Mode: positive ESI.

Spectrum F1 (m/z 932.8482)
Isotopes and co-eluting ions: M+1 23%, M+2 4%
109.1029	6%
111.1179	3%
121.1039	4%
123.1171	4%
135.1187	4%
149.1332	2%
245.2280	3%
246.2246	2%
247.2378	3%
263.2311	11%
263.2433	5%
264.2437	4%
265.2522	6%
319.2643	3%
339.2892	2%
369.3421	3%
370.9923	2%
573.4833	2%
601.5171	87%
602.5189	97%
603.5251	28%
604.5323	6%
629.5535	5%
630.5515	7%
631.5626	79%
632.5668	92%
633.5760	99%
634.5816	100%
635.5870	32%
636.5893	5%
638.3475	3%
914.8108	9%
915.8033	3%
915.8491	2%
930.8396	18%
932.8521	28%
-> Best ion formula, uncertain: C59H112NO6+. What was isolated is the M+2 isotope of that ion. tR 9.9 min. Energy setting: 20.

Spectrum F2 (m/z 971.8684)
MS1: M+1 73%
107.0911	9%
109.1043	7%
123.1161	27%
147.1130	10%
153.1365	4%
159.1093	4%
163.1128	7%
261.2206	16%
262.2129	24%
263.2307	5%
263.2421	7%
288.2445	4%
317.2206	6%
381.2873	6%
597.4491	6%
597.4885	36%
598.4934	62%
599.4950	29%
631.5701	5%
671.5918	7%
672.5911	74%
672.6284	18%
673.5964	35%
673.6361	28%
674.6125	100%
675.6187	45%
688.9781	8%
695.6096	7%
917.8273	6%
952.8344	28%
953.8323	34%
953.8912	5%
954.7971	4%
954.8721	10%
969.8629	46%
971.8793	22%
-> Best ion formula, uncertain: C61H115N2O6+. Another ion of the same compound would help confirm this. tR 9.9 min. Energy setting: 20.
Assigned peaks: 123.1161 = C9H15+; 147.1130 = C6H15N2O2+; 163.1128 = C11H15O+; 261.2206 = C18H29O+; 317.2206 = C19H29N2O2+; 631.5701 = C41H75O4+; 671.5918 = C39H79N2O6+; 672.5911 = C43H78NO4+; 672.6284 = C44H82NO3+; 673.6361 = C41H85O6+; 674.6125 = C43H80NO4+; 917.8273 = C57H109N2O6+; 954.8721 = C61H114N2O5+•; 971.8793 = C61H115N2O6+ precursor

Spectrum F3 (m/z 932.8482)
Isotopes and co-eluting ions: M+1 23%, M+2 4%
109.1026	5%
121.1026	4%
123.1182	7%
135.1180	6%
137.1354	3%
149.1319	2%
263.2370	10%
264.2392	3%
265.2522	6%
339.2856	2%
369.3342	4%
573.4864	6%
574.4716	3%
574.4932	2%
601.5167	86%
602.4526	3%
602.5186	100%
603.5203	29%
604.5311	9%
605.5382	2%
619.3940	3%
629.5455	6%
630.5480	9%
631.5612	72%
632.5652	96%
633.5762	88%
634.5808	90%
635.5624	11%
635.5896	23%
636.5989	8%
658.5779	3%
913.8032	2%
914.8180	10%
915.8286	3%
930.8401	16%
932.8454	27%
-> Best ion formula, uncertain: C59H112NO6+. What was isolated is the M+2 isotope of that ion. tR 9.9 min. Energy setting: 20.

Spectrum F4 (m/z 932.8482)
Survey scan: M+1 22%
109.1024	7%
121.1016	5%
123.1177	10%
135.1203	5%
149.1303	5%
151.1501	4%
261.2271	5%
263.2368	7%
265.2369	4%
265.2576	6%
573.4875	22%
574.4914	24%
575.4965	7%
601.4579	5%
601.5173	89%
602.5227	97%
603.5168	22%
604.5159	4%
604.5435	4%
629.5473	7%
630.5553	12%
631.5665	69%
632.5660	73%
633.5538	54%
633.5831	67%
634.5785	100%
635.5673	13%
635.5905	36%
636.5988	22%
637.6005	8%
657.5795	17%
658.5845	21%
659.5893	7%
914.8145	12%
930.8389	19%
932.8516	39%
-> Best ion formula, uncertain: C59H112NO6+. What was isolated is the M+2 isotope of that ion. tR 9.9 min. Energy setting: 20.

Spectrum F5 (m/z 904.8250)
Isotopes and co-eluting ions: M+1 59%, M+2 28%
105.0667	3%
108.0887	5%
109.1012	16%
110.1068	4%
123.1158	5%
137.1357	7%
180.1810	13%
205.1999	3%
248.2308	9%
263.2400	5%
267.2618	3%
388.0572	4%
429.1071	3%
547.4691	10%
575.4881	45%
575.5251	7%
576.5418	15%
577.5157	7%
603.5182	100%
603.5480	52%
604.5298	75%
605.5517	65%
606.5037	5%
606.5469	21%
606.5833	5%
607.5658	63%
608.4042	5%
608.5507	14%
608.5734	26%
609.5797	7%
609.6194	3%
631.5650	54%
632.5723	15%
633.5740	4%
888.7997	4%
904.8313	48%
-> Best ion formula, uncertain: C57H110NO6+. tR 9.9 min. Energy setting: 20.
Assigned peaks: 109.1012 = C8H13+; 123.1158 = C9H15+; 547.4691 = C35H63O4+; 575.4881 = C36H65NO4+•; 575.5251 = C34H71O6+; 577.5157 = C37H69O4+; 603.5182 = C38H69NO4+•; 604.5298 = C38H70NO4+; 605.5517 = C39H73O4+; 606.5469 = C38H72NO4+; 606.5833 = C39H76NO3+; 607.5658 = C39H75O4+; 631.5650 = C41H75O4+; 632.5723 = C41H76O4+•; 904.8313 = C57H110NO6+ precursor

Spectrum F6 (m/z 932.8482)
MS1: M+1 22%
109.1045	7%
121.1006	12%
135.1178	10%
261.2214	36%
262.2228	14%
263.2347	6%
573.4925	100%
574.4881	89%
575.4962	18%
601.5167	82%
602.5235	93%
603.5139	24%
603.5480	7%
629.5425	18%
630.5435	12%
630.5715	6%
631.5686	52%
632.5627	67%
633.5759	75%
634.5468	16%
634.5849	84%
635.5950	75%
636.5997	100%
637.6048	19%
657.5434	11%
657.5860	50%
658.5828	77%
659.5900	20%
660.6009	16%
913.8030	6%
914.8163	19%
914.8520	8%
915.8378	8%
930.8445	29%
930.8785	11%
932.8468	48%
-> Best ion formula, uncertain: C59H112NO6+. What was isolated is the M+2 isotope of that ion. tR 9.9 min. Energy setting: 20.

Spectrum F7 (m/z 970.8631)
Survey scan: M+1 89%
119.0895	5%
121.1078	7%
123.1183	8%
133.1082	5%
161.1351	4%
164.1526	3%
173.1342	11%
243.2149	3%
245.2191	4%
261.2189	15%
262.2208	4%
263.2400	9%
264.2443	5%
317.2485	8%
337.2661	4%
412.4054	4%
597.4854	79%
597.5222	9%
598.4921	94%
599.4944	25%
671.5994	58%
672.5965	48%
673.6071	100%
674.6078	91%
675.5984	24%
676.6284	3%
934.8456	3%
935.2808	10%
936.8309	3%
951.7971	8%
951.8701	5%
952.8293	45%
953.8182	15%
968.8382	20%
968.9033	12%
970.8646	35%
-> The ion is C62H114NO6+. Class: Glycerolipids. What was isolated is the M+2 isotope of that ion. tR 9.9 min. Energy setting: 20.

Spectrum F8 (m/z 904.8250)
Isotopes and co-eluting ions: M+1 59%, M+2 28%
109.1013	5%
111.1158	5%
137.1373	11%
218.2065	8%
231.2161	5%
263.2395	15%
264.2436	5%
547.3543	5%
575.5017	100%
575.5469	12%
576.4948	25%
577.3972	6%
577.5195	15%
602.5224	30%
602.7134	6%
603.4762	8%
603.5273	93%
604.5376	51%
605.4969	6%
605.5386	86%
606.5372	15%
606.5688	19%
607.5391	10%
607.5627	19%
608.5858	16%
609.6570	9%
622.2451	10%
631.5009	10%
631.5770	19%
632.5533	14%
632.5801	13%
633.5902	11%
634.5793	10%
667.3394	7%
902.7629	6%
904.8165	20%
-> The ion is C57H110NO6+. This scan alone may not settle the call. tR 9.9 min. Energy setting: 20.

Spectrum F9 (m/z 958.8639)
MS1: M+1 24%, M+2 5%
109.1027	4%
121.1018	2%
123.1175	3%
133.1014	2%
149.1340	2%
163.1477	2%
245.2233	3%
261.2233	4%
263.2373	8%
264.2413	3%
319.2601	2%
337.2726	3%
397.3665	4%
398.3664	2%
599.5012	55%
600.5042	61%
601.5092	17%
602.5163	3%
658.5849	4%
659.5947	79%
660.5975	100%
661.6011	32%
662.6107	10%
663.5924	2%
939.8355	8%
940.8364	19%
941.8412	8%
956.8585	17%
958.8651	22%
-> The ion is C61H114NO6+. What was isolated is the M+2 isotope of that ion. tR 9.9 min. Energy setting: 20.

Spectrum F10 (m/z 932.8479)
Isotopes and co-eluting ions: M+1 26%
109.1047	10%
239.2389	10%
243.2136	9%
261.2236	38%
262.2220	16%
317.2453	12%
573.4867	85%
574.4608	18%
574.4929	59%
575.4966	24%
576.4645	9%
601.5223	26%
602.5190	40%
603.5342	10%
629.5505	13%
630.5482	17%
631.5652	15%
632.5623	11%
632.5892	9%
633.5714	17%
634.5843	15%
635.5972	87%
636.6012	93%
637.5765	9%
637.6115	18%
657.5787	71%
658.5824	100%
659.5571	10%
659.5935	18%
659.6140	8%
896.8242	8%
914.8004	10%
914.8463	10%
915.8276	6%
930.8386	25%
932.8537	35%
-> Best ion formula, uncertain: C59H112NO6+. Class: Glycerolipids. What was isolated is the M+2 isotope of that ion. tR 9.9 min. Energy setting: 20.

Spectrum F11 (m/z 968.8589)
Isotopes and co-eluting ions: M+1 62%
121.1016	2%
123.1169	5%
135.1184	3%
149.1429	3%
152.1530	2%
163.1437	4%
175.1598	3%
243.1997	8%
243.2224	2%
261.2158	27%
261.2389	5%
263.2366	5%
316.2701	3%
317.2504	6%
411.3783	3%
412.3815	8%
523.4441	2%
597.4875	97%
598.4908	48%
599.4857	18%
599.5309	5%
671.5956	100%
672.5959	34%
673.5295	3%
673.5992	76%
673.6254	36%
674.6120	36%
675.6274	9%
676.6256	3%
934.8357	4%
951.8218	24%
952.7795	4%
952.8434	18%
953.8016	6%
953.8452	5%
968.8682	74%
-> The ion is C62H114NO6+. This scan alone may not settle the call. tR 9.9 min. Energy setting: 20.
Assigned peaks: 123.1169 = C9H15+; 263.2366 = C18H31O+; 597.4875 = C39H65O4+; 671.5956 = C44H79O4+; 672.5959 = C43H78NO4+; 673.5992 = C43H79NO4+•; 674.6120 = C43H80NO4+; 952.8434 = C62H112O6+•; 968.8682 = C62H114NO6+ precursor

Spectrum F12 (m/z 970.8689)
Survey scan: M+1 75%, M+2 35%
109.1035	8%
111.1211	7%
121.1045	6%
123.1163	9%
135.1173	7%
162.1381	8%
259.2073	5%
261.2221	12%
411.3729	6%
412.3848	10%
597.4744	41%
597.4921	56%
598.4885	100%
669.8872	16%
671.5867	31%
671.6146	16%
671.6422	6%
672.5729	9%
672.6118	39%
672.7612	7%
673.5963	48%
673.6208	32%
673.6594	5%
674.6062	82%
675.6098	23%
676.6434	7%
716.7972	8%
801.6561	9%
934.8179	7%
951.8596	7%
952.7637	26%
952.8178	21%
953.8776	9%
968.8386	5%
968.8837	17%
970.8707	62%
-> The ion is C62H114NO6+. What was isolated is the M+2 isotope of that ion. tR 9.9 min. Energy setting: 20.

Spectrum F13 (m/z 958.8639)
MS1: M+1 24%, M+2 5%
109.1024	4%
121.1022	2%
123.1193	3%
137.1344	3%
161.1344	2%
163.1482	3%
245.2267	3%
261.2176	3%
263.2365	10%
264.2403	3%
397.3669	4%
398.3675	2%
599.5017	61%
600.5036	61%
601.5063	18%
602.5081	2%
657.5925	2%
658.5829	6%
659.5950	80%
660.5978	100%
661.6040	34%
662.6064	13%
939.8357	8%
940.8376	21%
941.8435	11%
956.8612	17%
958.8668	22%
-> The ion is C61H114NO6+. What was isolated is the M+2 isotope of that ion. tR 10.0 min. Energy setting: 20.

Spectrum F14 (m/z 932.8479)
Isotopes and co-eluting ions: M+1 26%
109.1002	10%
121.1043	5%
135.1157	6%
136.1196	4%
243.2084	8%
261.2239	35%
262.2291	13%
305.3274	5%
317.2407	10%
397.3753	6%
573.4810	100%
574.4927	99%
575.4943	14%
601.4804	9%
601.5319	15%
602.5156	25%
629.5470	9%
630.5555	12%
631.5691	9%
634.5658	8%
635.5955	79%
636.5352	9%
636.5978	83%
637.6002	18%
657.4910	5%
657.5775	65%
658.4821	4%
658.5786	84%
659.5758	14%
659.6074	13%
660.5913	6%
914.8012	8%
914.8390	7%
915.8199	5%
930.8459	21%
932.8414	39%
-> Best ion formula, uncertain: C59H112NO6+. What was isolated is the M+2 isotope of that ion. tR 10.0 min. Energy setting: 20.

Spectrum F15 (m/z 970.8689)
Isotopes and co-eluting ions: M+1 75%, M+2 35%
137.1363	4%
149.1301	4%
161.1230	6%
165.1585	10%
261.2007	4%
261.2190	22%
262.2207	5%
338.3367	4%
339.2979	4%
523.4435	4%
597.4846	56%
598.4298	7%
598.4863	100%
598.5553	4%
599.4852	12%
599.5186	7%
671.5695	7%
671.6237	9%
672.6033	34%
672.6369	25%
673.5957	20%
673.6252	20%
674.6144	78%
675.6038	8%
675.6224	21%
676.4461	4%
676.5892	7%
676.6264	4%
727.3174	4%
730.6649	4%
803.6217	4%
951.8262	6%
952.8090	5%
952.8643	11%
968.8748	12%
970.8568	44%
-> The ion is C62H114NO6+. Class: Glycerolipids. What was isolated is the M+2 isotope of that ion. tR 10.0 min. Energy setting: 20.

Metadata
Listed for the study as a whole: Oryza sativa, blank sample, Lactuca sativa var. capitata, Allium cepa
Mass spectrometer: Waters Xevo G2 Q-Tof
Sample: organism: Glycine max; cultivar: TK780; tissue: seed
Project: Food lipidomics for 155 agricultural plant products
